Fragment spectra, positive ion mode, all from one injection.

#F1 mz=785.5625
# ≤ 10 %
89.0594 [C4H9O2+],133.0846 [C6H13O3+],177.1101,781.5505,783.0024,783.5072,784.0014
# 10–30 %
284.2660,782.5056,785.5645 [C40H81O14+ (precursor)]
# > 30 %
283.2630 [C18H35O2+]
-> [M+H]+ of C40H80O14; a weak lead is CCCCCCCCCCCCCCCC(=O)OCCOCCOCCOCCOCCOCCOCCOCCOCCOCCOCCOCCO or something close to it. Confidence 0.66. Retention 437 s.
Possible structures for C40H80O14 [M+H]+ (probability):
  CCCCCCCCCCCCCCCC(=O)OCCOCCOCCOCCOCCOCCOCCOCCOCCOCCOCCOCCO (66%)
  none of these (34%)

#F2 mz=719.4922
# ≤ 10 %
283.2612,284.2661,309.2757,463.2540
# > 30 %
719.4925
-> Ion formula probably C36H72NaO12+. This scan alone may not settle the call. Retention 439 s.

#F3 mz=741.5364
# ≤ 10 %
89.0586 [C4H9O2+],133.0852 [C6H13O3+],177.1086,221.1368,483.3655,738.4735,738.9794
# 10–30 %
284.2661,741.5372 [C38H77O13+ (precursor)]
# > 30 %
283.2627 [C18H35O2+]
-> [M+H]+ of C38H76O13; a weak lead is CCCCCCCCCCCCCCCC(=O)OCCOCCOCCOCCOCCOCCOCCOCCOCCOCCOCCO or something close to it. Confidence 0.67. Retention 439 s.
Possible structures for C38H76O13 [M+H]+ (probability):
  CCCCCCCCCCCCCCCC(=O)OCCOCCOCCOCCOCCOCCOCCOCCOCCOCCOCCO (67%)
  none of these (33%)

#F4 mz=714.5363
# ≤ 10 %
89.0583 [C4H9O2+],133.0854 [C6H13O3+],177.1120 [C8H17O4+],221.1416,463.2505,697.5104
# 10–30 %
284.2663
# > 30 %
283.2627 [C18H35O2+],714.5344 [C36H76NO12+ (precursor)]
-> Likely CCCCCCCCCCCCCCCC(=O)OCCOCCOCCOCCOCCOCCOCCOCCOCCOCCO or a close isomer (C36H72O12, [M+NH4]+). Likely class: Fatty Acyls. Confidence 0.71. Retention 440 s.
Possible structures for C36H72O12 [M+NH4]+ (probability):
  CCCCCCCCCCCCCCCC(=O)OCCOCCOCCOCCOCCOCCOCCOCCOCCOCCO (71%)
  none of these (29%)

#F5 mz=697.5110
# ≤ 10 %
89.0596 [C4H9O2+],177.1142,311.2939,694.4451,694.4991,694.9525,695.4526
# 10–30 %
133.0850 [C6H13O3+],284.2657,697.5124 [C36H73O12+ (precursor)]
# > 30 %
283.2632 [C18H35O2+]
-> Ion formula probably C36H73O12+. This ion alone may not settle the call. Confidence 0.77. Retention 441 s.

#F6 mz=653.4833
# ≤ 10 %
89.0592,133.0850 [C6H13O3+],177.1097
# 10–30 %
284.2660,653.4817 [C34H69O11+ (precursor)]
# > 30 %
283.2626 [C18H35O2+]
-> Ion formula probably C34H69O11+. This scan alone may not settle the call. Confidence 0.78. Retention 441 s.
Possible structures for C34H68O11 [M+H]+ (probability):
  CCCCCCCCCCCCCCCC(=O)OCCOCCOCCOCCOCCOCCOCCOCCOCCO (10%)
  none of these (90%)

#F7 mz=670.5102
# ≤ 10 %
89.0584 [C4H9O2+],133.0861 [C6H13O3+],177.1110 [C8H17O4+],184.0729,419.2240,609.4581,610.4643,653.4817 [C34H69O11+ (NH3 lost)],654.4924,667.4227
# 10–30 %
284.2654
# > 30 %
283.2627 [C18H35O2+],670.5086 [C34H72NO11+ (precursor)]
-> [M+NH4]+ of C34H68O11; a weak lead is CCCCCCCCCCCCCCCC(=O)OCCOCCOCCOCCOCCOCCOCCOCCOCCO or something close to it. Likely class: Fatty Acyls. Confidence 0.69. Retention 441 s.
Possible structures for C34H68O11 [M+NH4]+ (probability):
  CCCCCCCCCCCCCCCC(=O)OCCOCCOCCOCCOCCOCCOCCOCCOCCO (69%)
  none of these (31%)

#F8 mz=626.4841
# ≤ 10 %
89.0592 [C4H9O2+],133.0850 [C6H13O3+],375.1988,610.4570,624.0356
# 10–30 %
284.2667,609.4565 [C32H65O10+ (NH3 lost)],623.0309
# > 30 %
283.2628 [C18H35O2+],626.4822 [C32H68NO10+ (precursor)]
-> Likely CCCCCCCCCCCCCCCC(=O)OCCOCCOCCOCCOCCOCCOCCOCCO or a close isomer (C32H64O10, [M+NH4]+). Likely class: Fatty Acyls. Confidence 0.70. Retention 442 s.
Possible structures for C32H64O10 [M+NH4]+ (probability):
  CCCCCCCCCCCCCCCC(=O)OCCOCCOCCOCCOCCOCCOCCOCCO (70%)
  none of these (30%)

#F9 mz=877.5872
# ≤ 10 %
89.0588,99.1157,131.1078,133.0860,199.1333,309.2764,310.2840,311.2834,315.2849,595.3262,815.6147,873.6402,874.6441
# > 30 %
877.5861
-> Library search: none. Formula: undetermined. By mass alone: 133.0860 C6H13O3+, 99.1157 C7H15+, 89.0588 C4H9O2+. Often a marker: 133.0860 (polyethylene glycol unit), 89.0588 (polyethylene glycol unit); isomers are possible. Retention 443 s.

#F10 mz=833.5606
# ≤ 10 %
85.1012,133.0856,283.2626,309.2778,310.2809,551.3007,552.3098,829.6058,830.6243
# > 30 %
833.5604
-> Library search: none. Formula: undetermined. By mass alone: 133.0856 C6H13O3+, 85.1012 C6H13+. Often a marker: 133.0856 (polyethylene glycol unit); isomers are possible. Retention 444 s.

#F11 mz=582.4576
# ≤ 10 %
89.0595,133.0848 [C6H13O3+],177.1091
# 10–30 %
284.2648,565.4286 [C30H61O9+ (NH3 lost)],582.4570 [C30H64NO9+ (precursor)]
# > 30 %
283.2627 [C18H35O2+]
-> Likely CCCCCCCCCCCCCCCC(=O)OCCOCCOCCOCCOCCOCCOCCO or a close isomer (C30H60O9, [M+NH4]+). Likely class: Fatty Acyls. Confidence 0.74. Retention 444 s.
Possible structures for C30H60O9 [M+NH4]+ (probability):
  CCCCCCCCCCCCCCCC(=O)OCCOCCOCCOCCOCCOCCOCCO (74%)
  none of these (26%)

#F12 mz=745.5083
# ≤ 10 %
309.2788 [C20H37O2+],310.2817,463.2497
# > 30 %
745.5071 [C38H74NaO12+ (precursor)]
-> Ion C38H74NaO12+, likely [M+Na]+ of C38H74O12; structure open. Likely class: Fatty Acyls. Confidence 0.78. Retention 446 s.
Possible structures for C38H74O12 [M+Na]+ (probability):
  CCCCCCCCC=CCCCCCCCC(=O)OCCOCCOCCOCCOCCOCCOCCOCCOCCOCCO (in silico) (17%)
  none of these (83%)

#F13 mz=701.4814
# ≤ 10 %
309.2773 [C20H37O2+],310.2806,419.2248
# > 30 %
701.4814 [C36H70NaO11+ (precursor)]
-> [M+Na]+ of C36H70O11; a weak lead is CCCCCCCCC=CCCCCCCCC(=O)OCCOCCOCCOCCOCCOCCOCCOCCOCCO or something close to it. Confidence 0.66. Retention 447 s.
Possible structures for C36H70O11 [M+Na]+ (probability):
  CCCCCCCCC=CCCCCCCCC(=O)OCCOCCOCCOCCOCCOCCOCCOCCOCCO (66%)
  none of these (34%)

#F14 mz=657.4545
# ≤ 10 %
133.0849,215.1259 [C11H19O4+],309.2772 [C20H37O2+],310.2838,311.2948
# > 30 %
657.4543 [C34H66NaO10+ (precursor)]
-> [M+Na]+ of C34H66O10; a weak lead is CCCCCCCCC=CCCCCCCCC(=O)OCCOCCOCCOCCOCCOCCOCCOCCO or something close to it. Confidence 0.64. Retention 448 s.
Possible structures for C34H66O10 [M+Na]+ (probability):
  CCCCCCCCC=CCCCCCCCC(=O)OCCOCCOCCOCCOCCOCCOCCOCCO (64%)
  none of these (36%)

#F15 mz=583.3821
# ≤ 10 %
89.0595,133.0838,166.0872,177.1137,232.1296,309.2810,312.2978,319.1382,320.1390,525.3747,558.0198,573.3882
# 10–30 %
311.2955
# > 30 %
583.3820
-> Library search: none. Formula: undetermined. By mass alone: 89.0595 C4H9O2+. Often a marker: 89.0595 (polyethylene glycol unit); isomers are possible. Retention 448 s.

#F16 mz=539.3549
# ≤ 10 %
87.0443 [C4H7O2+],89.0593,125.0568 [C5H10NaO2+],133.0844,177.1145,221.1351,275.1101,276.1114,283.2619 [C18H35O2+],284.2656,311.2932 [C20H39O2+],481.3456 [C26H50NaO6+ (C2H2O2 lost)],537.3177
# > 30 %
539.3550 [C28H52NaO8+ (precursor)]
-> Ion formula probably C28H52NaO8+. Confidence 0.52. Retention 448 s.

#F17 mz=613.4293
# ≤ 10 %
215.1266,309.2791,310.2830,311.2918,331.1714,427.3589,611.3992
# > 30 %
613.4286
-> Ion formula probably C32H62NaO9+. This scan alone may not settle the call. Retention 449 s.

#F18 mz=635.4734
# ≤ 10 %
89.0592,133.0848,177.1134,311.2875,632.4474,632.4717
# 10–30 %
310.2805,635.4727 [C34H67O10+ (precursor)]
# > 30 %
309.2784 [C20H37O2+]
-> [M+H]+ of C34H66O10; a weak lead is CCCCCCCCC=CCCCCCCCC(=O)OCCOCCOCCOCCOCCOCCOCCOCCO or something close to it. Confidence 0.54. Retention 449 s.
Possible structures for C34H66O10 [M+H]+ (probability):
  CCCCCCCCC=CCCCCCCCC(=O)OCCOCCOCCOCCOCCOCCOCCOCCO (54%)
  none of these (46%)

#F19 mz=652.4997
# ≤ 10 %
89.0579,133.0857,184.0719,311.2890,375.2008,591.4441,636.4796,649.4281
# 10–30 %
310.2817,635.4734
# > 30 %
309.2782 [C20H37O2+],652.4995 [C34H70NO10+ (precursor)]
-> [M+NH4]+ of C34H66O10; a weak lead is CCCCCCCCC=CCCCCCCCC(=O)OCCOCCOCCOCCOCCOCCOCCOCCO or something close to it. Likely class: Fatty Acyls. Confidence 0.58. Retention 449 s.
Possible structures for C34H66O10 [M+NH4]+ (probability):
  CCCCCCCCC=CCCCCCCCC(=O)OCCOCCOCCOCCOCCOCCOCCOCCO (58%)
  none of these (42%)

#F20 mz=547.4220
# ≤ 10 %
85.1025,89.0600,311.2888,544.3837,545.3472,547.4199 [C30H59O8+ (precursor)]
# 10–30 %
133.0861,310.2811,544.4250
# > 30 %
309.2783 [C20H37O2+]
-> Ion formula probably C30H59O8+. This ion alone may not settle the call. Confidence 0.60. Retention 453 s.

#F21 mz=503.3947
# ≤ 10 %
227.1275 [C12H19O4+],245.1363 [C12H21O5+],483.3634
# 10–30 %
313.2730 [C19H37O3+]
# > 30 %
309.2787 [C20H37O2+],310.2807
-> Ion C28H55O7+, likely [M+H]+ of C28H54O7; structure open. Likely class: Fatty Acyls. Confidence 0.84. Retention 454 s.

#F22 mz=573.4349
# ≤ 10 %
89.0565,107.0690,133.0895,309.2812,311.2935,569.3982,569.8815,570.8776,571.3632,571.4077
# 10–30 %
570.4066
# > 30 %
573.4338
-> Ion formula probably C32H61O8+. This scan alone may not settle the call. Retention 454 s.

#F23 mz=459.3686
# ≤ 10 %
133.0846
# 10–30 %
310.2823
# > 30 %
309.2780 [C20H37O2+]
-> A weak lead: FA 18:1 ester of tetraethylene glycol, C26H50O6, [M+H]+. Confidence 0.57. Retention 454 s.

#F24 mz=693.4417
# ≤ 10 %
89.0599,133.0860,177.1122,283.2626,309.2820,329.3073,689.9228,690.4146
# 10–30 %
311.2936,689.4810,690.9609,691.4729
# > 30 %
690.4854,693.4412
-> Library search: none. Formula: undetermined. By mass alone: 133.0860 C6H13O3+, 89.0599 C4H9O2+. Retention 458 s.

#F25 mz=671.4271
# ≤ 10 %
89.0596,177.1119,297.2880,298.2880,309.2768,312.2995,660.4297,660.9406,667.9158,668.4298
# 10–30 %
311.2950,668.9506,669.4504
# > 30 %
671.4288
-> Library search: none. Formula: undetermined. By mass alone: 89.0596 C4H9O2+. Often a marker: 89.0596 (polyethylene glycol unit); isomers are possible. Retention 458 s.

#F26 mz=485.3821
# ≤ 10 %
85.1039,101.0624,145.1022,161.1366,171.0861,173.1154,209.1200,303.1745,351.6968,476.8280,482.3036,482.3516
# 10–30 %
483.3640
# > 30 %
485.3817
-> Ion formula probably C26H54NaO6+. This scan alone may not settle the call. Retention 459 s.

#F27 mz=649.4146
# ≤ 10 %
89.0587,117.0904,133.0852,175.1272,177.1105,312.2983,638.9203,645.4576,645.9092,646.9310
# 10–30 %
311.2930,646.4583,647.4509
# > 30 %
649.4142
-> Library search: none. Formula: undetermined. By mass alone: 133.0852 C6H13O3+, 117.0904 C6H13O2+, 89.0587 C4H9O2+. Often a marker: 133.0852 (polyethylene glycol unit); isomers are possible. Retention 459 s.

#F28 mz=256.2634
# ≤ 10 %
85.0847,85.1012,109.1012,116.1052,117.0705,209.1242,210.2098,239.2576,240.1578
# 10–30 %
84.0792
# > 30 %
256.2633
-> Ion formula probably C16H34NO+. Retention 460 s.

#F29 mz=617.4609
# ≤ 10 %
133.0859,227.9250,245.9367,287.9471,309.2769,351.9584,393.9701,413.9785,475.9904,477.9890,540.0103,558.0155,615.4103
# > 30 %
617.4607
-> Ion formula C32H66NaO9+; adduct and structure open. This ion alone may not settle the call. Retention 463 s.
